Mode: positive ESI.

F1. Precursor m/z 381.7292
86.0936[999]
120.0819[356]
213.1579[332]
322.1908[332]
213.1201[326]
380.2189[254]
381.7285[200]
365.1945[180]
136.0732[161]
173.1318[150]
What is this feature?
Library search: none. Formula: undetermined. By mass alone: 173.1318 C13H17+. Observed at 189 s.

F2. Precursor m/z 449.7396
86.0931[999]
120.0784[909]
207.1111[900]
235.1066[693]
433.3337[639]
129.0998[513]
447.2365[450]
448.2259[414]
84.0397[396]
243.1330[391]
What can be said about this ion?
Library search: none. Formula: undetermined. Observed at 196 s.

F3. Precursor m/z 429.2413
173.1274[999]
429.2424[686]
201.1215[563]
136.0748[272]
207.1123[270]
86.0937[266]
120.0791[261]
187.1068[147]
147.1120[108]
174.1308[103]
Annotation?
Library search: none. Ranked ion formulas (unconfirmed): C21H37N2O5S+ (66% of fragment height). By mass alone: 147.1120 C6H15N2O2+, 120.0791 C8H10N+. Commonly read as 120.0791 (phenylalanine immonium), though other structures fit. Observed at 198 s.

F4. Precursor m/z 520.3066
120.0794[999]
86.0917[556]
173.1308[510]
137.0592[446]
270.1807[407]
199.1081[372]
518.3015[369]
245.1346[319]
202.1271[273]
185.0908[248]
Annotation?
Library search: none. Formula: undetermined. By mass alone: 173.1308 C13H17+, 120.0794 C8H10N+. Commonly read as 120.0794 (phenylalanine immonium), though other structures fit. Observed at 200 s.

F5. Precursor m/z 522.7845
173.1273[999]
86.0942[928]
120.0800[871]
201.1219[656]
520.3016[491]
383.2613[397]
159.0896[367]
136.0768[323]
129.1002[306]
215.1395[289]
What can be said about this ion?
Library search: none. Formula: undetermined. By mass alone: 120.0800 C8H10N+. Commonly read as 120.0800 (phenylalanine immonium), though other structures fit. Observed at 201 s.

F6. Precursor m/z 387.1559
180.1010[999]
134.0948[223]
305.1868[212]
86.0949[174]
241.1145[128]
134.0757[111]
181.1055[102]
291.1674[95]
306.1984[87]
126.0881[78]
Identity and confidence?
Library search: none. Formula: undetermined. By mass alone: 134.0948 C9H12N+. Observed at 205 s.

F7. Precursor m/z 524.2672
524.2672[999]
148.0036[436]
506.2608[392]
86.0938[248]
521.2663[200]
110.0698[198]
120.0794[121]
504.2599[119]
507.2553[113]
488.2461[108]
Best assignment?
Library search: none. Formula: undetermined. Mass differences fit HF to 504.2599, 2 H2O to 488.2461. By mass alone: 120.0794 C8H10N+, 110.0698 C5H8N3+. Commonly read as 120.0794 (phenylalanine immonium), 110.0698 (histidine immonium), though other structures fit. Observed at 210 s.

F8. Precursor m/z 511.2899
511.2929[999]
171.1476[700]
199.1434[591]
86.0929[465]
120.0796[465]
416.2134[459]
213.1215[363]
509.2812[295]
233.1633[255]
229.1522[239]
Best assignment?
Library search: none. Formula: undetermined. By mass alone: 120.0796 C8H10N+. Commonly read as 120.0796 (phenylalanine immonium), though other structures fit. Observed at 217 s.

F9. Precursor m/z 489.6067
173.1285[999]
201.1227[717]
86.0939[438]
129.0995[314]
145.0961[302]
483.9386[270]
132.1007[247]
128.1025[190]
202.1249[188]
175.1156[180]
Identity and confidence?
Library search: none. Formula: undetermined. By mass alone: 145.0961 C6H13N2O2+. Observed at 217 s.

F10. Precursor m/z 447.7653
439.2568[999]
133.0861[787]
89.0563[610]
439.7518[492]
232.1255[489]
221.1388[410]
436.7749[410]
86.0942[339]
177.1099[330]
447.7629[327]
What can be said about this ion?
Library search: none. Formula: undetermined. By mass alone: 133.0861 C6H13O3+. Commonly read as 133.0861 (polyethylene glycol unit), though other structures fit. Observed at 219 s.

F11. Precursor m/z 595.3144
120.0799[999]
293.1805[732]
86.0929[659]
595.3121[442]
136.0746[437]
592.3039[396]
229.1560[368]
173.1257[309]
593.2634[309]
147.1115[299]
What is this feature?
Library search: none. Formula: undetermined. By mass alone: 147.1115 C6H15N2O2+, 120.0799 C8H10N+. Commonly read as 120.0799 (phenylalanine immonium), though other structures fit. Observed at 223 s.

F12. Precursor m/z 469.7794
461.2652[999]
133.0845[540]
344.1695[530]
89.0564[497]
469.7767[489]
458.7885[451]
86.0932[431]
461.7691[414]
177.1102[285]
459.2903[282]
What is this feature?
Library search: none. Formula: undetermined. Observed at 224 s.

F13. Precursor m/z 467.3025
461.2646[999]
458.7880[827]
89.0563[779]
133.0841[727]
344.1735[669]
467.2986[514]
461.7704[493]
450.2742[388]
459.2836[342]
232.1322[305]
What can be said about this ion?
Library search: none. Formula: undetermined. Mass differences fit NH3 to 450.2742. Observed at 224 s.

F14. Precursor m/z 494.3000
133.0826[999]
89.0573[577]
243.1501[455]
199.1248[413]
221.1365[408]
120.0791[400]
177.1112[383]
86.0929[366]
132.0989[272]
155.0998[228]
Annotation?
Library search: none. Formula: undetermined. By mass alone: 120.0791 C8H10N+. Commonly read as 120.0791 (phenylalanine immonium), though other structures fit. Observed at 234 s.

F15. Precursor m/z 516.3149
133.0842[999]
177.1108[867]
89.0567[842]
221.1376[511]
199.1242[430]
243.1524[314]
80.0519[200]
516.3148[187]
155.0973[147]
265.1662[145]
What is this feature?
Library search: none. Formula: undetermined. Observed at 236 s.

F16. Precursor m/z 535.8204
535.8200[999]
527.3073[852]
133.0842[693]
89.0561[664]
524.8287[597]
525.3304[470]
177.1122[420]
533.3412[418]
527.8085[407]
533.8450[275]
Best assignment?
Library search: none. Formula: undetermined. Observed at 237 s.

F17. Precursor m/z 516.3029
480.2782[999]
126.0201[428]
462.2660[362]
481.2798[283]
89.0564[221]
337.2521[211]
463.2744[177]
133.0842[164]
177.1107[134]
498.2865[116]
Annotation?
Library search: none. Formula: undetermined. Mass differences fit 2 H2O to 480.2782. Observed at 238 s.

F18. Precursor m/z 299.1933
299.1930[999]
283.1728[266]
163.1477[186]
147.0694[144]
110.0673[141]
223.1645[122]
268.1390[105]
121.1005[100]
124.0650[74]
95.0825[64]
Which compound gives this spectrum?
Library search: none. Formula: undetermined. Observed at 331 s.

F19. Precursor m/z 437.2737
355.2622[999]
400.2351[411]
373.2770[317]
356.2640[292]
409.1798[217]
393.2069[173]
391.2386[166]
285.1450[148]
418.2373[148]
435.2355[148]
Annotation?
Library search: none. Formula: undetermined. Observed at 345 s.

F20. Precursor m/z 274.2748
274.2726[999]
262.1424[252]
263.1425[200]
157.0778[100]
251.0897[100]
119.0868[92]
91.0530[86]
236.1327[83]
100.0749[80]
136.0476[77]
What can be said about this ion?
Ion formula probably C16H36NO2+. A better scan would help confirm this. Observed at 351 s.

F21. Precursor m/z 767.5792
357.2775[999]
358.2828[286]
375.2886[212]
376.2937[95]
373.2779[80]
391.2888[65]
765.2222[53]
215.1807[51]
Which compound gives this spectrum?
[M+H]+ of C48H78O7; a weak lead is CC(CCC(=O)OC1CCC2(C)C(C1)CC(O)C1C2CCC2(C)C(C(C)CCC(=O)O)CCC12)C1CCC2C3C(O)CC4CC(O)CCC4(C)C3CCC12C or something close to it. Class: Steroids and steroid derivatives. Observed at 372 s.
Annotated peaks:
m/z 375.2886 C24H39O3+
m/z 357.2775 C24H37O2+

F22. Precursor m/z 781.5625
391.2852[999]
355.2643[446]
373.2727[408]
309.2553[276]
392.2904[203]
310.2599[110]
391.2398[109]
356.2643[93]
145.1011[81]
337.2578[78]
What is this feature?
The ion is C48H77O8+. A better scan would help confirm this. Observed at 382 s.

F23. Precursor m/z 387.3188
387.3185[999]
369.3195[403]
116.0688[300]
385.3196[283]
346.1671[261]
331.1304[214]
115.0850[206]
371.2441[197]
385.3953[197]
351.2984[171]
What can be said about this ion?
Ion formula probably C21H43N2O4+. A better scan would help confirm this. Some main peaks are unassigned, so the spectrum may be mixed. Observed at 386 s.

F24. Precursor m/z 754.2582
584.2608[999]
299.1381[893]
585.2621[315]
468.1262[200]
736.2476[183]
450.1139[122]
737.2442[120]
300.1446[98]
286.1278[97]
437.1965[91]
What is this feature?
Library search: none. Ranked ion formulas (unconfirmed): C40H40N3O12+ (92% of fragment height). Mass differences fit H2O to 736.2476. Observed at 388 s.

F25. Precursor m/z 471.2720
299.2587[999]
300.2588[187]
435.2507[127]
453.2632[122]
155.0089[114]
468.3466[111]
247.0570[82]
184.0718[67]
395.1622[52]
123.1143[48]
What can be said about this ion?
The ion is C21H44O9P+. Observed at 442 s.

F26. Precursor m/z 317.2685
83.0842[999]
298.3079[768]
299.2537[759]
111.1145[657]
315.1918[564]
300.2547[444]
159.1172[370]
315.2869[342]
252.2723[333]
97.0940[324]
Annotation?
Ion formula probably C18H37O4+. Observed at 450 s.

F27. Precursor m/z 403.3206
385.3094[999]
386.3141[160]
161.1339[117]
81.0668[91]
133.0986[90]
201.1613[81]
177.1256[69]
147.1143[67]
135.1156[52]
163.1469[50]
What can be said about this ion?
Likely formula C26H42O3 ([M+H]+, ion C26H43O3+). A better scan would help confirm this. Observed at 462 s.
Annotated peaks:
m/z 385.3094 C26H41O2+ (loss of H2O)
m/z 177.1256 C12H17O+
m/z 163.1469 C12H19+
m/z 135.1156 C10H15+

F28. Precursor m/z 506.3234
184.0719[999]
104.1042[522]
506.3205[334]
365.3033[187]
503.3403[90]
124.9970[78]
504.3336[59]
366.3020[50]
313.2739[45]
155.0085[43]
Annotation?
The ion is C25H49NO7P+. Class: Glycerophospholipids. A better scan would help confirm this. Observed at 483 s.
Annotated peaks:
m/z 506.3205 precursor
m/z 365.3033 C23H41O3+ (loss of C2H8NO4P)
m/z 184.0719 C5H15NO4P+

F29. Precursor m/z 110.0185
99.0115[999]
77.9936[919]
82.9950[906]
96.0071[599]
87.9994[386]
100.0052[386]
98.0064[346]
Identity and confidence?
Likely magnesium adduct ion: MgC2H7O2Na+. A better scan would help confirm this. Observed at 487 s.

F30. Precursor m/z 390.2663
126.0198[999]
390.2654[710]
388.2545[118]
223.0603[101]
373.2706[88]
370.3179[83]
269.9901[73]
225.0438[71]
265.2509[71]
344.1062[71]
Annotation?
Ion formula probably C20H40NO4S+. Observed at 496 s.

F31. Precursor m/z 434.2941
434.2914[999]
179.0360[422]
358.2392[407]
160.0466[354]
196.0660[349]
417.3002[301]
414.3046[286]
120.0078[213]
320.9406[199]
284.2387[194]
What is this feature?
The ion is C22H44NO5S+. A better scan would help confirm this. Observed at 500 s.

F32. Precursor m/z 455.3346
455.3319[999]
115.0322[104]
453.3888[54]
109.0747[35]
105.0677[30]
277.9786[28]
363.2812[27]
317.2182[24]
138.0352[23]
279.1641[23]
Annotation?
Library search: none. Formula: undetermined. By mass alone: 109.0747 C6H9N2+. Observed at 519 s.

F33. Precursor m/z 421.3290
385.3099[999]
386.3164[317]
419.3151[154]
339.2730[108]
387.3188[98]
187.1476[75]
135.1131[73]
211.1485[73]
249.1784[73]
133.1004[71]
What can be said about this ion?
Tentatively Obeticholic acid, CCC1C(O)C2C3CCC(C(C)CCC(=O)O)C3(C)CCC2C2(C)CCC(O)CC12 (C26H44O4, [M+H]+). Class: Steroids and steroid derivatives. Observed at 522 s.
Candidates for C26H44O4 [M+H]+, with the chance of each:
Obeticholic acid, CCC1C(O)C2C3CCC(C(C)CCC(=O)O)C3(C)CCC2C2(C)CCC(O)CC12, p=0.58
not listed, p=0.42
Annotated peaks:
m/z 386.3164 C26H42O2+•
m/z 385.3099 C26H41O2+ (loss of 2 H2O)
m/z 187.1476 C14H19+
m/z 133.1004 C10H13+

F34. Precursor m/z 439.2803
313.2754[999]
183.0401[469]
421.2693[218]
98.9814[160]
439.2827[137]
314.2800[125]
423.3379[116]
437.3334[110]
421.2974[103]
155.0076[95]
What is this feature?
Ion formula probably C21H44O7P+. Observed at 540 s.

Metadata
Organism: Mus musculus
Acquired on: maXis
Preparation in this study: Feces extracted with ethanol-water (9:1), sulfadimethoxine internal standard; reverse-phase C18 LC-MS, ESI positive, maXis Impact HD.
Sample metadata: antibiotics: none; material: feces; genotype: Iga knockout; treatment: high-fat diet; strain: C57Bl/6; health: NASH, HCC, no IgA; method: reverse phase C18, ESI positive, maXis Impact HD; extract: ethanol-water (9:1); time: 11 months
Study: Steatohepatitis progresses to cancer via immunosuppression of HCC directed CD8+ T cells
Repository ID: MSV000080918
